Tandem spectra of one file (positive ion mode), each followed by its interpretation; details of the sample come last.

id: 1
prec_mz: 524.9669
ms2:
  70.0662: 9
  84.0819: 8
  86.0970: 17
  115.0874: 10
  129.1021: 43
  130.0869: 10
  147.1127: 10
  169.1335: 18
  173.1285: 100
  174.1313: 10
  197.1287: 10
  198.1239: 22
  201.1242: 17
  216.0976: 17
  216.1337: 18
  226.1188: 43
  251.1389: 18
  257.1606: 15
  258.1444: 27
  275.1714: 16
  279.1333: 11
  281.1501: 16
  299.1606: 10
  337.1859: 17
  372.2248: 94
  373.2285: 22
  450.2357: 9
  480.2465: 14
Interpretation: Small ions: 130.0869 C6H12NO2+, 115.0874 C5H11N2O+, 86.0970 C5H12N+, 70.0662 C4H8N+. Possible markers: 86.0970 (leucine or isoleucine immonium). It comes off at 175 s.

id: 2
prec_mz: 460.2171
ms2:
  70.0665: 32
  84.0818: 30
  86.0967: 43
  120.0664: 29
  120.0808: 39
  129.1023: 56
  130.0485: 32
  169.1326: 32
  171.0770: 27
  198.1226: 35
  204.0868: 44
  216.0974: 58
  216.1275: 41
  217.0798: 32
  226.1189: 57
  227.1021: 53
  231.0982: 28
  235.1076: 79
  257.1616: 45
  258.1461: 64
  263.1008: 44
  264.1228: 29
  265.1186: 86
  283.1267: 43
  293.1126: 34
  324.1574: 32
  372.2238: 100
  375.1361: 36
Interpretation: Small ions: 120.0808 C8H10N+, 86.0967 C5H12N+, 84.0818 C5H10N+. Possible markers: 120.0808 (phenylalanine immonium), 86.0967 (leucine or isoleucine immonium), 84.0818 (lysine or pipecolate immonium). It comes off at 159 s.

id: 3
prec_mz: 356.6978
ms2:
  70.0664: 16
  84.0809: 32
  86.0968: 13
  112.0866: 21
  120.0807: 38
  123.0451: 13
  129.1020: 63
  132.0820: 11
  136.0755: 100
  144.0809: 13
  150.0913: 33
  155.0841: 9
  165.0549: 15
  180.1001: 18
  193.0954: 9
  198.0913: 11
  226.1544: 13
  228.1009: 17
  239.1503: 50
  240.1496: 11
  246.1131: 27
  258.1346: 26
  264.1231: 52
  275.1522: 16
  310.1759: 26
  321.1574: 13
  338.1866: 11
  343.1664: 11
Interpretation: Small ions: 144.0809 C10H10N+, 120.0807 C8H10N+, 86.0968 C5H12N+, 84.0809 C5H10N+. Possible markers: 120.0807 (phenylalanine immonium), 84.0809 (lysine or pipecolate immonium). It comes off at 167 s.

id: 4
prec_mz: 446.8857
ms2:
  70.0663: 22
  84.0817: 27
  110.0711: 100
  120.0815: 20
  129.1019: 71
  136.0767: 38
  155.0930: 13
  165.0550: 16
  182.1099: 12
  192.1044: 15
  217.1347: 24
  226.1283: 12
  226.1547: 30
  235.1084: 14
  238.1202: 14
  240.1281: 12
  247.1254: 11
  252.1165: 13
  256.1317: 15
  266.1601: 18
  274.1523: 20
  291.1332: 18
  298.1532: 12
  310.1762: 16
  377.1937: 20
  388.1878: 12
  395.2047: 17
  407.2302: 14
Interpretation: Small ions: 120.0815 C8H10N+, 84.0817 C5H10N+. Possible markers: 120.0815 (phenylalanine immonium), 84.0817 (lysine or pipecolate immonium). It comes off at 175 s.

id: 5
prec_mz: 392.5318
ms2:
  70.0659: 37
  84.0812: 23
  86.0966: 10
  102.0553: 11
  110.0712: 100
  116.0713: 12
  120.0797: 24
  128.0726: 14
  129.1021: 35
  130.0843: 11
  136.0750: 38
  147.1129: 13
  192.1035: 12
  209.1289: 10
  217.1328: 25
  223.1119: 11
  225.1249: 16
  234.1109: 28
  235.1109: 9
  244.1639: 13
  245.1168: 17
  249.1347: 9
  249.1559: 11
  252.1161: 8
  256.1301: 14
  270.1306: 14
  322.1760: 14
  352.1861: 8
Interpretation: Small ions: 116.0713 C5H10NO2+, 102.0553 C4H8NO2+, 86.0966 C5H12N+, 84.0812 C5H10N+, 70.0659 C4H8N+. Possible markers: 84.0812 (lysine or pipecolate immonium), 70.0659 (proline immonium). It comes off at 155 s.

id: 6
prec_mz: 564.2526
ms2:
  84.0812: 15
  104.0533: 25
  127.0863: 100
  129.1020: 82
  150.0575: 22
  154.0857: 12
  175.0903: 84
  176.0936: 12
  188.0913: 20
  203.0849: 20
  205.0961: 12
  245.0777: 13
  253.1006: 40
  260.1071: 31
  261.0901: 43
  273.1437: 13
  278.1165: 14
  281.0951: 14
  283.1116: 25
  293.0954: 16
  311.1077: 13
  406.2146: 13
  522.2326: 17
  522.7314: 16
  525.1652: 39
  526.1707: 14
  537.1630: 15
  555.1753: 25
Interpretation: Small ions: 84.0812 C5H10N+. It comes off at 169 s.

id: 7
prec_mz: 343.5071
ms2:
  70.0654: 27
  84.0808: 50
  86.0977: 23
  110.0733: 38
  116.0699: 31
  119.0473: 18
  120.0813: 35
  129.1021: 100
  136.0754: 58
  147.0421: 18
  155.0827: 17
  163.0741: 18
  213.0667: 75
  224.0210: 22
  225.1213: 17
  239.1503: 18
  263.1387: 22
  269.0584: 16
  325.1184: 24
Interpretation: Small ions: 120.0813 C8H10N+, 116.0699 C5H10NO2+, 84.0808 C5H10N+, 70.0654 C4H8N+. Possible markers: 120.0813 (phenylalanine immonium), 84.0808 (lysine or pipecolate immonium), 70.0654 (proline immonium). It comes off at 167 s.

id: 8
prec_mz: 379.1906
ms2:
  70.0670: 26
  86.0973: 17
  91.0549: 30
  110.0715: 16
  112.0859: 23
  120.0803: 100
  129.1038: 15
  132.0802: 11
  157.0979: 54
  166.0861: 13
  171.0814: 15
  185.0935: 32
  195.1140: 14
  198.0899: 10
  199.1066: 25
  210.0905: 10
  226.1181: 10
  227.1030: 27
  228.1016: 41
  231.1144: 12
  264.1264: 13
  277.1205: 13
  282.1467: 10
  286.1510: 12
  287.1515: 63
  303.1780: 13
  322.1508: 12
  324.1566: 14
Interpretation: Small ions: 132.0802 C9H10N+, 120.0803 C8H10N+, 91.0549 C7H7+, 86.0973 C5H12N+. Possible markers: 120.0803 (phenylalanine immonium), 91.0549 (benzyl or tropylium), 86.0973 (leucine or isoleucine immonium). It comes off at 159 s.

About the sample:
Species: Mus musculus
Mass spectrometer: impact
Preparation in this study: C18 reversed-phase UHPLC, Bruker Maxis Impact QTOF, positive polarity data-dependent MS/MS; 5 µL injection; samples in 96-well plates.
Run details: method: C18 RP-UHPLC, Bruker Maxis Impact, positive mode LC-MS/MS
